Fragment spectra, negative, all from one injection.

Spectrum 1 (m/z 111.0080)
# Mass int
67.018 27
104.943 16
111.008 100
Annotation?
C5H3O3-; most likely C5H4O3 as [M-H]-. No structure assigned. Elutes at 3.0 min. Energy setting: 57.
Ranked candidates for C5H4O3 [M-H]-: 3-Furoic acid, O=C(O)c1ccoc1 0.16; 2-Furoic acid, O=C(O)c1ccco1 0.08; other 0.76
Peak assignments: 111.008: C5H3O3- precursor; 67.018: C4H3O- (loss of CO2)

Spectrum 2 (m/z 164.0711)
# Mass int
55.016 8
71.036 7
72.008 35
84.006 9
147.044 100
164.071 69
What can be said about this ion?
Tentatively Phenylalanine, NC(Cc1ccccc1)C(=O)O (C9H11NO2, [M-H]-). Likely class: Carboxylic acids and derivatives. Elutes at 3.0 min. Energy setting: 57.
Ranked candidates for C9H11NO2 [M-H]-: Phenylalanine, NC(Cc1ccccc1)C(=O)O 0.58; other 0.42
Peak assignments: 164.071: C9H10NO2- precursor; 147.044: C9H7O2- (loss of NH3); 72.008: C2H2NO2- (loss of C7H8)

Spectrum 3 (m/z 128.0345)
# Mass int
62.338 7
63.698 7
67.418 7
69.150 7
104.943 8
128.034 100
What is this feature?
Ion formula C5H6NO3-; adduct and structure open. A better scan would help confirm this. Elutes at 3.0 min. Energy setting: 57.

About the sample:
Acquired on: Thermo Q Exactive HF hybrid Orbitrap
Study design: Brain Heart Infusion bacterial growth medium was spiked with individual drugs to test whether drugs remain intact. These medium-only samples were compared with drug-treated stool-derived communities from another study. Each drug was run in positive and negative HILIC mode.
Medium: Brain Heart Infusion
Material: bacterial growth medium
Treatment: Clotrimazole
Run type: medium control
Dose: 20 µM
Study: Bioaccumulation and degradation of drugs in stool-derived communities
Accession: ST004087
